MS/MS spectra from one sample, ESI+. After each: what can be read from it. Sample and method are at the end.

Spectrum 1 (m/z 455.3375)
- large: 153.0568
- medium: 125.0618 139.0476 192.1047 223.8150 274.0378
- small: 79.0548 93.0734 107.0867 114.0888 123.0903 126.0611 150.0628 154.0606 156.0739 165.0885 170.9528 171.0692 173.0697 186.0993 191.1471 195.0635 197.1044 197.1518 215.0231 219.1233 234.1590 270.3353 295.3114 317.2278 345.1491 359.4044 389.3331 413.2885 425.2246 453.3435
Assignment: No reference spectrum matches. Formula: undetermined. Precursor loses C3H6 to 413.2885. Fragments with one fitting formula: 107.0867 C8H11+, 79.0548 C6H7+. It comes off at 9.7 min.

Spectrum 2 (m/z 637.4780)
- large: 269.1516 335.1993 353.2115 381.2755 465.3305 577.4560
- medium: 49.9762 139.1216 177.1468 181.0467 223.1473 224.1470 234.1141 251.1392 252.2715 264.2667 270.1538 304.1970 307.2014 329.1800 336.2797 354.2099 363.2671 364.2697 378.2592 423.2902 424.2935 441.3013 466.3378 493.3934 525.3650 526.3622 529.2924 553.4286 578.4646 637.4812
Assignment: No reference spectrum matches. Formula: undetermined. Precursor loses C2H4O2 to 577.4560. It comes off at 10.0 min.

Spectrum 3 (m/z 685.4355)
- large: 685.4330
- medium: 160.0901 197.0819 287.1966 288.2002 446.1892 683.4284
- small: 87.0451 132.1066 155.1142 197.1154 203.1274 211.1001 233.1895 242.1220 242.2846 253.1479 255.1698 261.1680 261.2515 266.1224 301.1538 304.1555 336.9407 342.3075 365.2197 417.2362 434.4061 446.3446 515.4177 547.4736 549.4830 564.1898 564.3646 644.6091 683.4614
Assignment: Ion formula C42H63NaO4P+; adduct and structure open. This ion alone may not settle the call. It comes off at 9.5 min.

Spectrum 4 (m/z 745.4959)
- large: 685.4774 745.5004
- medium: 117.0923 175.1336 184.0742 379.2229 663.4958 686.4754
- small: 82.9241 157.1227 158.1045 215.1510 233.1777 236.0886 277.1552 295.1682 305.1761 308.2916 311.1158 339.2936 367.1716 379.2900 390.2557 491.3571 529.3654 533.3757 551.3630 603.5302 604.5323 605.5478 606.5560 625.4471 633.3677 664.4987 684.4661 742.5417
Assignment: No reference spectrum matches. Formula: undetermined. Precursor loses C2H4O2 to 685.4774. Fragments with one fitting formula: 117.0923 C6H13O2+. It comes off at 9.6 min.

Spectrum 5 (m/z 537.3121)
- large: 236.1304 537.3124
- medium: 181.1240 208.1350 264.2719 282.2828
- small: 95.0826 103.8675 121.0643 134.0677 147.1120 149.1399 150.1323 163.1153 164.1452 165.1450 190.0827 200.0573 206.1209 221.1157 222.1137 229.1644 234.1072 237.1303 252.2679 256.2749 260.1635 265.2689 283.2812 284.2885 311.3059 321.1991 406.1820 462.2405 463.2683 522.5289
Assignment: Tentative composition C31H47NaO4P+. This ion alone may not settle the call. It comes off at 9.6 min.

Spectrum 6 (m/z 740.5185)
- large: 164.0119 740.5163 [C39H76NNaO8P+ (precursor)]
- medium: 77.0354 95.0922 120.9636 131.0867 [C10H11+] 233.1201 244.1713 [C16H22NO+] 266.1228 267.0543 272.1591 334.1634 362.1575 378.1463 381.1653 453.1790 468.2942 528.3013 599.4950 601.5301 [C36H74O4P+] 603.5331 [C37H72NaO4+] 629.3969 663.4988 680.4860 683.4836 713.5037 [C38H75NaO8P+ loss of HCN] 714.5127 736.4529 737.4398 737.4475 738.4481
- small: 138.9798 [C2H4O5P+] 201.1128 [C10H17O4+] 249.0849 253.1104 256.1683
Assignment: A weak lead: PE 34:1, C39H76NO8P, [M+Na]+. This scan alone may not settle the call. It comes off at 9.5 min.

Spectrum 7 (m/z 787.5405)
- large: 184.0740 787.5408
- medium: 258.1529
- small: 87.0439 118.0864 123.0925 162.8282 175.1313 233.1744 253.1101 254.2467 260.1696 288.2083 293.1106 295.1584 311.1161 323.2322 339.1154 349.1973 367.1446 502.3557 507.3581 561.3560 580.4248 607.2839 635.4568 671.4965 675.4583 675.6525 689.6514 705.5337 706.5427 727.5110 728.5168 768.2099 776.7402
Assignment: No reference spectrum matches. Formula: undetermined. Fragments with one fitting formula: 123.0925 C7H11N2+, 118.0864 C5H12NO2+, 87.0439 C4H7O2+. It comes off at 10.2 min.

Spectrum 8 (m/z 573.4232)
- large: 461.2963 [C24H42N2NaO5+] 573.4255 [C32H58N2NaO5+ (precursor)]
- medium: 177.0898 179.0341 [C9H7O4+] 192.1407 197.0838 221.0484 221.1023 239.0591 247.1110 359.2363 460.2725 462.2828
- small: 139.0430 153.0565 175.1130 [C12H15O+] 187.0688 [C5H12N2NaO4+] 202.1210 217.1358 219.1352 224.1041 238.1762 [C12H25NNaO2+] 241.0723 255.1289 271.2579 293.1770 313.2258 321.2770 348.1450 350.1530 360.2330 367.2478 417.2815 461.3941 465.2652 512.3648
Assignment: Tentative composition C32H58N2NaO5+. This ion alone may not settle the call. It comes off at 9.9 min.

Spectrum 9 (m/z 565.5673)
- large: 282.2801 [C18H36NO+] 310.3117 [C20H40NO+]
- medium: 211.0670 281.2952 [C18H37N2+] 288.1939 300.3119 311.3134
- small: 142.0854 [C7H12NO2+] 143.0799 145.0890 152.0448 165.0629 193.0488 195.1029 207.1304 222.1142 234.1589 248.0879 250.1083 257.0787 267.1222 272.2112 278.2461 [C18H32NO+] 283.2857 286.1807 287.1900 299.3027 309.3328 311.3722 327.3380 [C20H43N2O+] 328.3378 383.2772 393.3164 425.2081 425.4038 452.2733
Assignment: Tentative composition C36H73N2O2+. It comes off at 10.2 min.
Ranked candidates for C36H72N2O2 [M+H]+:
- N-[2-(hexadecanoylamino)ethyl]octadecanamide, CCCCCCCCCCCCCCCCCC(=O)NCCNC(=O)CCCCCCCCCCCCCCC, p=0.20
- N-[4-(hexadecanoylamino)butyl]hexadecanamide, CCCCCCCCCCCCCCCC(=O)NCCCCNC(=O)CCCCCCCCCCCCCCC, p=0.06
- not listed, p=0.74

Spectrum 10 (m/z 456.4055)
- large: 142.1236 [C8H16NO+] 283.2653 [C18H35O2+]
- medium: 123.1147 143.1257 174.1518 456.4058 [C27H54NO4+ (precursor)]
- small: 72.8964 85.1032 86.0645 100.0777 115.9779 124.1115 [C8H14N+] 144.0423 151.1565 153.0049 158.1595 175.0131 175.1559 200.1667 204.8397 216.0999 217.2033 218.1095 220.1192 227.1943 229.0588 260.1623 268.2901 279.1657 283.3361 [C20H43+] 284.2705 310.2986 316.2290 356.3077 399.2048 453.5556
Assignment: Tentative composition C27H54NO4+. It comes off at 10.2 min.

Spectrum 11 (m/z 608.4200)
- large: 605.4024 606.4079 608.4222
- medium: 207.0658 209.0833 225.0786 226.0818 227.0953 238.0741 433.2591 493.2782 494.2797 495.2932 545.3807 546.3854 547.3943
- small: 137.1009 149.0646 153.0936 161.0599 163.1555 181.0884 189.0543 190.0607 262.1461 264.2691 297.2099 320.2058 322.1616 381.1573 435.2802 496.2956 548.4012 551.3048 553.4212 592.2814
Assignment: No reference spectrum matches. Formula: undetermined. Precursor loses C2H4O2 to 548.4012. Fragments with one fitting formula: 163.1555 C6H19N4O+. It comes off at 10.3 min.

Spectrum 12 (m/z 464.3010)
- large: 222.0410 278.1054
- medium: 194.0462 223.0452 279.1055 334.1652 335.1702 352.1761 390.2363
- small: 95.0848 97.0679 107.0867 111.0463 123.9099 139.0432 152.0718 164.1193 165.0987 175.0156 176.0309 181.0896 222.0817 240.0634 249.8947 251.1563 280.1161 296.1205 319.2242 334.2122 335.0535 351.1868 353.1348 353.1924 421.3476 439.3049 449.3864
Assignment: Tentative composition C26H42NO6+. It comes off at 9.7 min.

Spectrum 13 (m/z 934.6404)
- large: 471.2397 [C27H35O7+] 527.3019 [C31H43O7+] 637.2990 [C36H45O10+] 693.3655 [C40H53O10+] 749.4260 [C44H61O10+]
- medium: 415.1778 472.2430 528.3081 563.2302 581.2381 [C32H37O10+] 582.2440 583.3600 [C35H51O7+] 619.2935 638.3003 639.3052 675.3555 676.3570 694.3680 731.4171 750.4281 934.6364 [C56H88NO10+ (precursor)]
- small: 219.1777 259.1809 416.1782 529.3076 582.3054 [C33H44NO8+] 583.2385 620.2921 639.4273 [C39H59O7+] 640.4244 [C38H58NO7+] 677.3610 695.3631 732.4261 751.4438 [C44H63O10+] 805.4865 [C48H69O10+] 806.4975
Assignment: Tentative composition C56H88NO10+. It comes off at 10.1 min.

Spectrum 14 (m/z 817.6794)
- large: 184.0756 [C12H10NO+]
- small: 104.1081 185.0753 186.0805 392.2155 577.5214 [C37H69O4+] 634.6112 757.4908 758.4813 817.6812 [C46H94N2O7P+ (precursor)]
Assignment: Tentative composition C46H94N2O7P+. It comes off at 9.6 min.

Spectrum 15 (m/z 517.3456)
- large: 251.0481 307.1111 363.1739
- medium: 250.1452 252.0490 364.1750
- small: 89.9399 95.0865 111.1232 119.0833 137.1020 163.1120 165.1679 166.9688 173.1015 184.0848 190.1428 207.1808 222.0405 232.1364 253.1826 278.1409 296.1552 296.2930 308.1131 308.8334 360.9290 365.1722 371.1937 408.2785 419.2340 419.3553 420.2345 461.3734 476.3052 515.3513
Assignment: Ion C31H50O4P+, likely [M+H]+ of C31H49O4P; structure open. It comes off at 10.3 min.

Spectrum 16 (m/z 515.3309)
- large: 347.1427 [C19H24O4P+] 403.2056 [C23H32O4P+]
- medium: 197.0372 291.0802 [C15H16O4P+] 404.2093 459.2673 [C27H40O4P+ loss of C4H8]
- small: 90.9797 105.0313 143.0159 147.1180 [C11H15+] 162.1240 177.0952 181.0871 198.0378 215.0495 215.1370 239.7619 253.1110 260.1703 278.9685 283.2569 286.1862 292.0800 292.1331 293.2336 304.0209 317.2388 348.1499 349.1509 357.3063 369.3652 402.2371 425.8238 441.2598 460.2707 513.5115
Assignment: Ion C31H48O4P+, likely [M+H]+ of C31H47O4P; structure open. It comes off at 9.5 min.
Ranked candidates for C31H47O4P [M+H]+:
- CC(=O)CP(=O)(Oc1ccc(C(C)(C)C)cc1C(C)(C)C)Oc1ccc(C(C)(C)C)cc1C(C)(C)C (in silico), p=0.06
- CC(C)(C)c1cc2c(c(C(C)(C)C)c1)OP(=O)(O)Oc1c(cc(C(C)(C)C)cc1C(C)(C)C)CCC2, p=0.06
- not listed, p=0.88

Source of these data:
Source given for the study: Homo sapiens
Mass spectrometer: maXis
Preparation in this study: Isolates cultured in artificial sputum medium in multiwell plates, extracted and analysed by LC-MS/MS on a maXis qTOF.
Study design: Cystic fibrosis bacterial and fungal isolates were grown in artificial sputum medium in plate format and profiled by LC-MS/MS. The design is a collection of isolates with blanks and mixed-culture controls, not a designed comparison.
Material: culture
Medium: artificial sputum medium
Data set: CF Strains ASM Media
